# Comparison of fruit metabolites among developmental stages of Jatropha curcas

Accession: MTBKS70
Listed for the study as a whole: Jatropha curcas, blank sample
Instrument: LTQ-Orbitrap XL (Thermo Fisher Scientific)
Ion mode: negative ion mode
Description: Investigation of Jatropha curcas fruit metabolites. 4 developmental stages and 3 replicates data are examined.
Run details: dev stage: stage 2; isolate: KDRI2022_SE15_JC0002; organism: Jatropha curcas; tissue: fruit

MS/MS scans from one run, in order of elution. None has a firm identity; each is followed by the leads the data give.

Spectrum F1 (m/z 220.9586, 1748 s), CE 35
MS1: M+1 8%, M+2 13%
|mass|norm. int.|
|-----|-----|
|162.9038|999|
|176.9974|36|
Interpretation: Best ion formula, uncertain: C8H5Cl2O3-. The selected precursor is its M+2 isotope peak.

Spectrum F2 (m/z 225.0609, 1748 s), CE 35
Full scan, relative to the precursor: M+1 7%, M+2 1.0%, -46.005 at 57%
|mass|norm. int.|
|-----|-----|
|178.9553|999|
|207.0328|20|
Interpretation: Best ion formula, uncertain: C7H13O8-. This scan alone may not settle the call. Some main peaks are unassigned, so the spectrum may be mixed.

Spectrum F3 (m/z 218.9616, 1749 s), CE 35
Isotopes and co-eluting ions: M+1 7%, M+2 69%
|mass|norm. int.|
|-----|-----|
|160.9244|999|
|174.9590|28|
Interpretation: Best ion formula, uncertain: C8H5Cl2O3-. This scan alone may not settle the call. Some main peaks are unassigned, so the spectrum may be mixed.

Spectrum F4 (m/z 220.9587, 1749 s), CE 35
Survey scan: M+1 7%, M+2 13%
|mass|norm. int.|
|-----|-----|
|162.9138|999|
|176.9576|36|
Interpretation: Best ion formula, uncertain: C8H5Cl2O3-. The selected precursor is its M+2 isotope peak.

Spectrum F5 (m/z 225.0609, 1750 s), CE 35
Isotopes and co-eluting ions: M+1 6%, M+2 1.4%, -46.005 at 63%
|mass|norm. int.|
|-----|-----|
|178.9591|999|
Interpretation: Best ion formula, uncertain: C7H13O8-. This scan alone may not settle the call. Some main peaks are unassigned, so the spectrum may be mixed.

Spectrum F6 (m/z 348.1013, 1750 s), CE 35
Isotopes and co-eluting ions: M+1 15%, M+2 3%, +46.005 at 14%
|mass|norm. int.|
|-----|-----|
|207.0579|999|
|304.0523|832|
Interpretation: Tentatively Ampicillin, CC1(C)SC2C(NC(=O)C(N)c3ccccc3)C(=O)N2C1C(=O)O or a related isomer (C16H19N3O4S, [M-H]-). This scan alone may not settle the call.
Ranked candidates for C16H19N3O4S [M-H]-: Ampicillin, CC1(C)SC2C(NC(=O)C(N)c3ccccc3)C(=O)N2C1C(=O)O: 68%; Penicillin T, CC1(C)SC2C(NC(=O)Cc3ccc(N)cc3)C(=O)N2C1C(=O)O: 3%; other: 29%

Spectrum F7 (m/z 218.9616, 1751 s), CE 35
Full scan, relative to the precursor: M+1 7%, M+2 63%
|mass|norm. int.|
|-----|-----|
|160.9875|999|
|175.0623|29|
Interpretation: Best ion formula, uncertain: C8H5Cl2O3-. This scan alone may not settle the call. Some main peaks are unassigned, so the spectrum may be mixed.

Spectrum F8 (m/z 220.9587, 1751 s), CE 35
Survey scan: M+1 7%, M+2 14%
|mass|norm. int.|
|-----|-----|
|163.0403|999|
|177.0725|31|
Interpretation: Best ion formula, uncertain: C8H5Cl2O3-. The selected precursor is its M+2 isotope peak.

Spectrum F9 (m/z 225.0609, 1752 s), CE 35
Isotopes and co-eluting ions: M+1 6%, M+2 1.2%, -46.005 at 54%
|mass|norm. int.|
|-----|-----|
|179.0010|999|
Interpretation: Best ion formula, uncertain: C7H13O8-. This scan alone may not settle the call. Some main peaks are unassigned, so the spectrum may be mixed.

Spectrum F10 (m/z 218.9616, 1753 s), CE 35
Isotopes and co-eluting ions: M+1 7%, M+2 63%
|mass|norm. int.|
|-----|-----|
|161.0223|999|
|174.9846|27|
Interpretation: Best ion formula, uncertain: C8H5Cl2O3-. This scan alone may not settle the call. Some main peaks are unassigned, so the spectrum may be mixed.

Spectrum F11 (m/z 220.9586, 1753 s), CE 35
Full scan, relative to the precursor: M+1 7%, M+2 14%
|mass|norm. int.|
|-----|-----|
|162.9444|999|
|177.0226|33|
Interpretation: Best ion formula, uncertain: C8H5Cl2O3-. The selected precursor is its M+2 isotope peak.

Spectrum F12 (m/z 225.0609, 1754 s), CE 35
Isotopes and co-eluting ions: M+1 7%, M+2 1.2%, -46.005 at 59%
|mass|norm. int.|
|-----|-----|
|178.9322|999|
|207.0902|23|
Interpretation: Best ion formula, uncertain: C7H13O8-. This scan alone may not settle the call. Some main peaks are unassigned, so the spectrum may be mixed.

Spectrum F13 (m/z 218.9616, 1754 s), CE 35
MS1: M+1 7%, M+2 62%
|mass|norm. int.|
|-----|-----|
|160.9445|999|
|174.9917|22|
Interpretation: Best ion formula, uncertain: C8H5Cl2O3-. This scan alone may not settle the call. Some main peaks are unassigned, so the spectrum may be mixed.

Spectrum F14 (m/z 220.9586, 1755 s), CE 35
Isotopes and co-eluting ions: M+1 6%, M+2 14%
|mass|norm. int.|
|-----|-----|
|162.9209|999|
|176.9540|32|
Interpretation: Best ion formula, uncertain: C8H5Cl2O3-. The selected precursor is its M+2 isotope peak.

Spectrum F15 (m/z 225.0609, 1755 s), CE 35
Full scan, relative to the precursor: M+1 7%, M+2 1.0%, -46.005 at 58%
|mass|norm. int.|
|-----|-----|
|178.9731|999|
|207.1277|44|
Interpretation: Best ion formula, uncertain: C7H13O8-. This scan alone may not settle the call. Some main peaks are unassigned, so the spectrum may be mixed.
